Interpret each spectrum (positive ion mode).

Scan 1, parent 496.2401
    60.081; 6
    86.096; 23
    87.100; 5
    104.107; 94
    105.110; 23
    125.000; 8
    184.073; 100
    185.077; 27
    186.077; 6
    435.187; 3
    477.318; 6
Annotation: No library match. No confident formula. By mass alone: 104.107 C5H14NO+, 86.096 C5H12N+, 60.081 C3H10N+. Often a marker: 104.107 (choline); isomers are possible. Retention time: 5.8 min.

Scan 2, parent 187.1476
    55.055; 12 <C4H7+>
    55.931; 7
    56.965; 10
    65.021; 6
    67.054; 50 <C5H7+>
    71.086; 7 <C5H11+>
    83.085; 16 <C6H11+>
    84.960; 7
    88.021; 100
    109.101; 85 <C8H13+ (loss of C6H6)>
    116.107; 18
    131.085; 43 <C10H11+ (loss of C4H8)>
    145.101; 34 <C11H13+ (loss of C3H6)>
    159.117; 10 <C12H15+ (loss of C2H4)>
    184.093; 11
    187.148; 68 <C14H19+ (precursor)>
Annotation: Ion formula C14H19+; adduct and structure open. Retention time: 5.9 min.

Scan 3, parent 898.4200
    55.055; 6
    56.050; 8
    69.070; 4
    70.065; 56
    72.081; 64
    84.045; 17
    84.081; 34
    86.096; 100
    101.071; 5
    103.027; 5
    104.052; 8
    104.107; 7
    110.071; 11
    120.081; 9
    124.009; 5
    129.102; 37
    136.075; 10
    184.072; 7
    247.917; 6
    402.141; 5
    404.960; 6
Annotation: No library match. No confident formula. By mass alone: 136.075 C8H10NO+, 129.102 C6H13N2O+, 120.081 C8H10N+, 110.071 C5H8N3+, 104.107 C5H14NO+, 101.071 C4H9N2O+, 86.096 C5H12N+, 84.081 C5H10N+, 84.045 C4H6NO+, 72.081 C4H10N+, 70.065 C4H8N+, 56.050 C3H6N+, 55.055 C4H7+. Often a marker: 84.081 (lysine or pipecolate immonium), 84.045 (glutamate or glutamine fragment), 70.065 (proline immonium); isomers are possible. Retention time: 5.9 min.

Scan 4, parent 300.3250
    57.070; 2 <C4H9+>
    67.055; 3 <C5H7+>
    68.013; 1
    71.086; 2 <C5H11+>
    86.096; 7 <C5H12N+>
    95.085; 2 <C7H11+>
    97.969; 2
    104.107; 11 <C5H14NO+>
    117.069; 2
    198.965; 3
    242.284; 3 <C16H36N+ (loss of C3H6O)>
    282.277; 4
    283.205; 2
    283.280; 2
    300.325; 100 <C19H42NO+ (precursor)>
Annotation: Ion formula probably C19H42NO+. Retention time: 6.2 min.

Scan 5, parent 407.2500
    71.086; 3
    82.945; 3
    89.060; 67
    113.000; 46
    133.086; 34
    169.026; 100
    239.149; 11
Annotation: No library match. No confident formula. By mass alone: 133.086 C6H13O3+, 89.060 C4H9O2+. Often a marker: 133.086 (polyethylene glycol unit), 89.060 (polyethylene glycol unit); isomers are possible. Retention time: 7.0 min.

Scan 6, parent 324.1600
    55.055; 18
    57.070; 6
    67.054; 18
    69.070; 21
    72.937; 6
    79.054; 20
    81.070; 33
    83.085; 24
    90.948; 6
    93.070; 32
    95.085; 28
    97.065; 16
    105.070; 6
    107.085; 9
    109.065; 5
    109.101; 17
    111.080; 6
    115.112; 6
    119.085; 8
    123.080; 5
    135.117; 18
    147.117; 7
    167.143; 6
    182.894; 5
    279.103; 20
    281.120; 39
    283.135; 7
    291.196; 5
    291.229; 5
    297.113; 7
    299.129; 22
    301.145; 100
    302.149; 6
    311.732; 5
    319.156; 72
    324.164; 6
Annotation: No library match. No confident formula. Mass differences fit C2H7N to 279.103. By mass alone: 167.143 C11H19O+, 147.117 C11H15+, 135.117 C10H15+, 119.085 C9H11+, 115.112 C7H15O+, 111.080 C7H11O+, 109.101 C8H13+, 107.085 C8H11+, 105.070 C8H9+, 97.065 C6H9O+, 95.085 C7H11+, 93.070 C7H9+, 83.085 C6H11+, 81.070 C6H9+, 79.054 C6H7+, 69.070 C5H9+, 67.054 C5H7+, 57.070 C4H9+, 55.055 C4H7+. Retention time: 7.5 min.

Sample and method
Sample origin: Mus musculus
Mass spectrometer: Q Exactive
Preparation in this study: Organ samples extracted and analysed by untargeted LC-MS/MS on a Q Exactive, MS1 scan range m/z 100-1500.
Sex: female
Dataset: ABX 3D Mouse Plates 22-28
